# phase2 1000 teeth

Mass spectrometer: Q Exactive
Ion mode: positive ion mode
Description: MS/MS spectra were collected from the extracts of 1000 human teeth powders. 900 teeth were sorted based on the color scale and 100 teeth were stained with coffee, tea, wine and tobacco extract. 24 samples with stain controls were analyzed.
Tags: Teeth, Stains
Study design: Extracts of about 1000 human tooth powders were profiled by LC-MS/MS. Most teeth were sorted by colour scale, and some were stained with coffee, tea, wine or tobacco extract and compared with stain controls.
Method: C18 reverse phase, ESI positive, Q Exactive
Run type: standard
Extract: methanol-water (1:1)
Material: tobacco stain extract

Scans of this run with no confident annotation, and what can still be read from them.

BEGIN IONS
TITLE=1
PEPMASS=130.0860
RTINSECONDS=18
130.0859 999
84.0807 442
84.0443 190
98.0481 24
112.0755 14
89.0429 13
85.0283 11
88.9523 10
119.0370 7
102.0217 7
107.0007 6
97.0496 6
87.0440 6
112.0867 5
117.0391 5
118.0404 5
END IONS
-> Tentatively Pipecolic acid, O=C(O)C1CCCCN1 (C6H11NO2, [M+H]+). Class: Carboxylic acids and derivatives. (p = 0.69).
Peak formulas, by exact mass: 84.0443 C4H6NO+ (loss of C2H6O); 84.0807 C5H10N+ (loss of CH2O2); 130.0859 C6H12NO2+ (precursor)
Structure candidates for C6H11NO2 [M+H]+, most likely first: Pipecolic acid, O=C(O)C1CCCCN1, p=0.69; other, p=0.31

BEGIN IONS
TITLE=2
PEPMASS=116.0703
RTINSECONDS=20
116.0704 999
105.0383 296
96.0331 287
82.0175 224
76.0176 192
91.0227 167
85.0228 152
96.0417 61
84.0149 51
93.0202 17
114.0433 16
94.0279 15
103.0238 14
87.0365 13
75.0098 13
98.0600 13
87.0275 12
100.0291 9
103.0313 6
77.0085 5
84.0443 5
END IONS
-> The ion is C5H10NO2+. Much of the strong signal is not assigned to this ion.

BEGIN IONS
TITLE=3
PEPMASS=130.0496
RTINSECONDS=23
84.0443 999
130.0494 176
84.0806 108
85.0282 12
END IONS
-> Likely formula C5H7NO3 ([M+H]+, ion C5H8NO3+). (p = 0.84).
Peak formulas, by exact mass: 84.0443 C4H6NO+ (loss of CH2O2); 130.0494 C5H8NO3+ (precursor)
Structure candidates for C5H7NO3 [M+H]+, most likely first: Pyroglutamic acid, O=C1CCC(C(=O)O)N1, p=0.30; other, p=0.70

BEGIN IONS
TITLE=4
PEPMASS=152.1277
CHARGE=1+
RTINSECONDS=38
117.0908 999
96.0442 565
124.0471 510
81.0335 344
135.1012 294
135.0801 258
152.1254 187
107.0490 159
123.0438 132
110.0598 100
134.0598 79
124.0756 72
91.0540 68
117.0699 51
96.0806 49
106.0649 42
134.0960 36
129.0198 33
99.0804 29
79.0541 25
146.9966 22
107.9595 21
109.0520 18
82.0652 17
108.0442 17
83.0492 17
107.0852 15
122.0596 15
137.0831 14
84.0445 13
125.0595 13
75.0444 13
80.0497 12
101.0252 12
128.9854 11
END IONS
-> Likely formula C6H14O3 ([M+NH4]+, ion C6H18NO3+).

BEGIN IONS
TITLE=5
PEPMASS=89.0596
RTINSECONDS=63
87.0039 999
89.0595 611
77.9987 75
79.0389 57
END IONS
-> The ion is C4H9O2+. This scan alone may not settle the call.

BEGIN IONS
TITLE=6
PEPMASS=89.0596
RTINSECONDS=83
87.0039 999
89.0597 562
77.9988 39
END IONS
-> The ion is C4H9O2+. This scan alone may not settle the call.

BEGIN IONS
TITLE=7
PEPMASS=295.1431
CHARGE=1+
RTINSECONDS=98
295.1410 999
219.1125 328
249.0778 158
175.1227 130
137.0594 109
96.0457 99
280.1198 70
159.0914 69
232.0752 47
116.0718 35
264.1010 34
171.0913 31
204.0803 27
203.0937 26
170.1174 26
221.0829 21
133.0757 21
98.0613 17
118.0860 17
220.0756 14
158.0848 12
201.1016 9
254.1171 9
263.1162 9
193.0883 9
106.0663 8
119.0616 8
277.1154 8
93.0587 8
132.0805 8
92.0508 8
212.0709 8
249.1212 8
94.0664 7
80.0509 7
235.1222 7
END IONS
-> Neutral losses: CH5N to 264.1010. Candidate ion formulas, none certain: C18H19N2O2+ (score 0.73, explains 84%). If right, neutral C18H18N2O2, [M+H]+. Under C18H19N2O2+: peaks explained: 264.1010 C17H14NO2+, 232.0752 C16H10NO+, 220.0756 C15H10NO+, 219.1125 C12H15N2O2+, 204.0803 C15H10N+, 175.1227 C11H15N2+, 171.0913 C11H11N2+, 159.0914 C10H11N2+, 137.0594 C8H9O2+, 133.0757 C8H9N2+, 118.0860 C5H12NO2+.

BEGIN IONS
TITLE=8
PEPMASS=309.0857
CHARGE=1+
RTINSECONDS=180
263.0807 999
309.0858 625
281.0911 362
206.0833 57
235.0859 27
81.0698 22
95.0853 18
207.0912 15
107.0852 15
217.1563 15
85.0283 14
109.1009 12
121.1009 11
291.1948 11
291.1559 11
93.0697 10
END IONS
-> [M+H]+ of C17H12N2O4, probably Flazin, O=C(O)c1cc2c([nH]c3ccccc32)c(-c2ccc(CO)o2)n1. (p = 0.76).
Peak formulas, by exact mass: 263.0807 C16H11N2O2+ (loss of CH2O2); 281.0911 C16H13N2O3+ (loss of CO); 309.0858 C17H13N2O4+ (precursor)
Structure candidates for C17H12N2O4 [M+H]+, most likely first: Flazin, O=C(O)c1cc2c([nH]c3ccccc32)c(-c2ccc(CO)o2)n1, p=0.76; other, p=0.24

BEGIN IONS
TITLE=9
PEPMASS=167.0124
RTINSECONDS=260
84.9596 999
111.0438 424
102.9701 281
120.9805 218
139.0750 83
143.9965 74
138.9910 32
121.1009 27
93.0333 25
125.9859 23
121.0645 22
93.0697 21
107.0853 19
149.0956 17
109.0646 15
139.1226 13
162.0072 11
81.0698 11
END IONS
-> Probably not a sample metabolite as such: calcium adduct ion, CaC5H7N2O2+. (p = 0.71)

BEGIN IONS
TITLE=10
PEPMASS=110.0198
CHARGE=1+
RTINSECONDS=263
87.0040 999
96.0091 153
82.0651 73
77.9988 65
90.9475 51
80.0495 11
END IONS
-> Probably not a sample metabolite as such: magnesium adduct ion, MgC2H4N3O+. This scan alone may not settle the call. (p = 0.90)

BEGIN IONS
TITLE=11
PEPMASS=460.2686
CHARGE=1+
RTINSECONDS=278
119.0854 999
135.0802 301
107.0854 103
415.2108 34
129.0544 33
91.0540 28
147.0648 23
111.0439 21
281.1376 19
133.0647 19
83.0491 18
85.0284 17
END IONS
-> Best ion formula, uncertain: C25H35N5NaO2+. This scan alone may not settle the call. (p = 0.81).
Peak formulas, by exact mass: 107.0854 C8H11+; 119.0854 C9H11+; 135.0802 C9H11O+

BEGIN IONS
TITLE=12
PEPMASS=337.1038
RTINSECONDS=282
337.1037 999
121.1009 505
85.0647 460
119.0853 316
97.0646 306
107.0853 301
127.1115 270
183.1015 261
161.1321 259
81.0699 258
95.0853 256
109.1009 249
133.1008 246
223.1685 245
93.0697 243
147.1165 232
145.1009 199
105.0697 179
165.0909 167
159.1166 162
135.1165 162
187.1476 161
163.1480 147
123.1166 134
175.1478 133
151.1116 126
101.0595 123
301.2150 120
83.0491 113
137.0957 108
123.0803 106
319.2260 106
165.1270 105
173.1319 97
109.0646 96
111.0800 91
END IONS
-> Best ion formula, uncertain: C18H18NaO5+. (p = 0.68).
Peak formulas, by exact mass: 81.0699 C6H9+; 83.0491 C5H7O+; 85.0647 C5H9O+; 93.0697 C7H9+; 95.0853 C7H11+; 97.0646 C6H9O+; 101.0595 C5H9O2+; 105.0697 C8H9+; 107.0853 C8H11+; 109.0646 C7H9O+; 109.1009 C8H13+; 111.0800 C7H11O+; 119.0853 C9H11+; 121.1009 C9H13+; 123.0803 C8H11O+; 133.1008 C10H13+; 135.1165 C10H15+; 137.0957 C9H13O+; 145.1009 C11H13+; 147.1165 C11H15+; 151.1116 C10H15O+; 159.1166 C12H15+; 165.0909 C10H13O2+; 183.1015 C10H15O3+; 337.1037 C18H18NaO5+ (precursor)

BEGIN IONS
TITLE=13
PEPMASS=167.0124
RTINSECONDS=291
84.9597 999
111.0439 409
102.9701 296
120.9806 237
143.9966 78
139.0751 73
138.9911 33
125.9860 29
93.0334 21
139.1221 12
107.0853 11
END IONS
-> Probably not a sample metabolite as such: calcium adduct ion, CaC5H7N2O2+. (p = 0.71)

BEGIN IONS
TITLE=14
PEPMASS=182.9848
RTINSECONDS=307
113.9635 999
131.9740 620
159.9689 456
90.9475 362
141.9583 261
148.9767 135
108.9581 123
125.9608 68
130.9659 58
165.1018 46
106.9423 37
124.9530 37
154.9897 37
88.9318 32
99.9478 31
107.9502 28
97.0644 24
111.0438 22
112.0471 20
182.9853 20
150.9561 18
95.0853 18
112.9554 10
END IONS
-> Probably not a sample metabolite as such: iron adduct ion, FeC5H7N2O2+. (p = 0.91)

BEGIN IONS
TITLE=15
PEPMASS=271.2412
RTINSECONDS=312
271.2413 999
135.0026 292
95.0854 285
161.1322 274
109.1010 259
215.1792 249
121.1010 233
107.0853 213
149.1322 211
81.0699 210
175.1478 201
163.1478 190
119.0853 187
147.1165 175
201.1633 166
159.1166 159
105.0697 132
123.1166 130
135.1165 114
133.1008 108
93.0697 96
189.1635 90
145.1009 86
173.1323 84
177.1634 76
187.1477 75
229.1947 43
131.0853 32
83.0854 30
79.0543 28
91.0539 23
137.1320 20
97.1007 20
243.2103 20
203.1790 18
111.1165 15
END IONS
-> The ion is C20H31+. (p = 1.00).
Peak formulas, by exact mass: 79.0543 C6H7+; 81.0699 C6H9+; 83.0854 C6H11+; 91.0539 C7H7+; 93.0697 C7H9+; 95.0854 C7H11+; 97.1007 C7H13+; 105.0697 C8H9+; 107.0853 C8H11+; 109.1010 C8H13+; 111.1165 C8H15+; 119.0853 C9H11+; 121.1010 C9H13+; 123.1166 C9H15+; 131.0853 C10H11+; 133.1008 C10H13+; 135.1165 C10H15+; 137.1320 C10H17+; 145.1009 C11H13+; 147.1165 C11H15+; 149.1322 C11H17+; 159.1166 C12H15+; 161.1322 C12H17+; 163.1478 C12H19+; 173.1323 C13H17+ (loss of C7H14); 175.1478 C13H19+ (loss of C7H12); 177.1634 C13H21+ (loss of C7H10); 187.1477 C14H19+ (loss of C6H12); 189.1635 C14H21+ (loss of C6H10); 201.1633 C15H21+ (loss of C5H10); 203.1790 C15H23+ (loss of C5H8); 215.1792 C16H23+ (loss of C4H8); 229.1947 C17H25+ (loss of C3H6); 243.2103 C18H27+ (loss of C2H4); 271.2413 C20H31+ (precursor)

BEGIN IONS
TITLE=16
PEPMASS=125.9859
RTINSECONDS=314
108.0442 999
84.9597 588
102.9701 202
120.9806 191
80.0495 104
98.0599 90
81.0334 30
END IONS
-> Probably not a sample metabolite as such: calcium adduct ion, CaC3H4NO2+. (p = 0.65)
